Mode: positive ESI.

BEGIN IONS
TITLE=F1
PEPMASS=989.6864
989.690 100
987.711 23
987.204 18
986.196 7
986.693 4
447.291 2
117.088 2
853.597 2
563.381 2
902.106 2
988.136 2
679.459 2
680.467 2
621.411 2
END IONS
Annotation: No confident formula. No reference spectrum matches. RT 9.9 min.

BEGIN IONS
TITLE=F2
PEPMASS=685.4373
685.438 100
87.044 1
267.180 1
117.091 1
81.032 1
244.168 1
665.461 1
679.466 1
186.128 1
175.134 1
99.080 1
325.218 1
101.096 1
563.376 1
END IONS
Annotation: Ion formula probably C42H63NaO4P+. This ion alone may not settle the call. RT 10.3 min.

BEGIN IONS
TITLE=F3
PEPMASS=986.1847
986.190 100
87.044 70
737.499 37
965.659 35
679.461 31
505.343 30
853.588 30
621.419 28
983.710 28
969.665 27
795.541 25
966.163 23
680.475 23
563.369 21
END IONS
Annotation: Fragments with one fitting formula: 87.044 C4H7O2+. No confident formula. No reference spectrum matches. RT 10.1 min.

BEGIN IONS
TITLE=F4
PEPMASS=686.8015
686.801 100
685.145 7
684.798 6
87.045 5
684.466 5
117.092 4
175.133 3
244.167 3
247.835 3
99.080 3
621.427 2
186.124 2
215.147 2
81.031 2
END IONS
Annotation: Fragments with one fitting formula: 117.092 C6H13O2+, 87.045 C4H7O2+. No confident formula. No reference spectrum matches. RT 10.2 min.

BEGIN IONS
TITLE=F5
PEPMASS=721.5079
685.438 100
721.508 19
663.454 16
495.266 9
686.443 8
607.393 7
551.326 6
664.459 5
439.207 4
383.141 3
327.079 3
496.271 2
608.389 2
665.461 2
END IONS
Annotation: Ion formula probably C44H70N2O4P+. This ion alone may not settle the call. Much of the strong signal is not assigned to this ion. RT 10.3 min.

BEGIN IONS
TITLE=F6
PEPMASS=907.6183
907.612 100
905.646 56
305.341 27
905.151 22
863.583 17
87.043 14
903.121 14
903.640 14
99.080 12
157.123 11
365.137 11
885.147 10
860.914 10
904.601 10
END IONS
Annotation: Fragments with one fitting formula: 157.123 C9H17O2+. No confident formula. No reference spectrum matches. RT 10.1 min.

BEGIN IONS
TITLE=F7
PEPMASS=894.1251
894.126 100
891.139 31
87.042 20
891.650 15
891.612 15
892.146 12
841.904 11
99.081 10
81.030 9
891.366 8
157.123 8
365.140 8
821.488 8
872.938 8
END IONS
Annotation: Fragments with one fitting formula: 157.123 C9H17O2+, 99.081 C6H11O+. No confident formula. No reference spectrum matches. RT 10.1 min.

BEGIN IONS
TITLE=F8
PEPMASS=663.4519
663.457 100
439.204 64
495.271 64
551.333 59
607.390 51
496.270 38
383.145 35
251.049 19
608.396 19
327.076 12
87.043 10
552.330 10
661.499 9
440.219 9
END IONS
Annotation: [M+H]+ of C42H63O4P, probably Tris(2,4-di-tert-butylphenyl)phosphate, CC(C)(C)c1ccc(OP(=O)(Oc2ccc(C(C)(C)C)cc2C(C)(C)C)Oc2ccc(C(C)(C)C)cc2C(C)(C)C)c(C(C)(C)C)c1. RT 10.3 min.

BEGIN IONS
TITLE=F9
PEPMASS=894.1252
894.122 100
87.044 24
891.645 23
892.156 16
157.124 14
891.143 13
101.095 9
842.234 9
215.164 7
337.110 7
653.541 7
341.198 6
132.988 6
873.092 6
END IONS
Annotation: Fragments with one fitting formula: 87.044 C4H7O2+. No confident formula. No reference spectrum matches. RT 10.1 min.

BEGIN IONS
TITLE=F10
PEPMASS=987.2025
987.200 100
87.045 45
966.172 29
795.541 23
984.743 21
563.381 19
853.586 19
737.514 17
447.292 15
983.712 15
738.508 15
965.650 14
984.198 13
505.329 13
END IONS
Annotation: Fragments with one fitting formula: 87.045 C4H7O2+. No confident formula. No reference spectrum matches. RT 10.1 min.

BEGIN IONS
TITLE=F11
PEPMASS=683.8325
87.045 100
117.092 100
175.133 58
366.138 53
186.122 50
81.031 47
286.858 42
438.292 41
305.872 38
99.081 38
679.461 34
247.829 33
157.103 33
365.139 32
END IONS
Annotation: Fragments with one fitting formula: 117.092 C6H13O2+, 87.045 C4H7O2+. No confident formula. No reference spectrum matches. RT 10.2 min.

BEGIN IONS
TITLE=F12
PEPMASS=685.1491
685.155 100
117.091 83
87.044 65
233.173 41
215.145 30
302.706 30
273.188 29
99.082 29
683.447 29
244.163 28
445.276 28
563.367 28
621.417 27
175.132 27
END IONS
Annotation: Fragments with one fitting formula: 117.091 C6H13O2+, 99.082 C6H11O+, 87.044 C4H7O2+. No confident formula. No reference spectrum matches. RT 10.2 min.

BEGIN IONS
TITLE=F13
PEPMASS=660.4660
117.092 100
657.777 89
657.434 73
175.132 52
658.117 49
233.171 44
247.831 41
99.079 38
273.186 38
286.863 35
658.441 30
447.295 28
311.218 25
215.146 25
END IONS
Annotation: Fragments with one fitting formula: 117.092 C6H13O2+. No confident formula. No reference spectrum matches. RT 9.9 min.

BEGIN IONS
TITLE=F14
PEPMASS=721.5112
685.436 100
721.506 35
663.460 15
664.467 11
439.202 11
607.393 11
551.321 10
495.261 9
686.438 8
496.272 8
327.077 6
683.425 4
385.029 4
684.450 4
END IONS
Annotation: Ion formula probably C44H70N2O4P+. This ion alone may not settle the call. Much of the strong signal is not assigned to this ion. RT 10.2 min.

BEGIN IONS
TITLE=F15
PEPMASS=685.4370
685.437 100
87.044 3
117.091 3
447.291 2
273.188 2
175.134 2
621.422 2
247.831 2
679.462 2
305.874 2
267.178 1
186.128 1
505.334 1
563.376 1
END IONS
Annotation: Ion formula probably C42H63NaO4P+. This ion alone may not settle the call. RT 10.3 min.

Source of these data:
Source: Homo sapiens
MS platform: maXis
Study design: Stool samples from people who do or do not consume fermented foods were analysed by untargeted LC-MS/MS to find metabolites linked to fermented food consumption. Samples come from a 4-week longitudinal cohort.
Material: feces
Dataset: Danone fermentation study
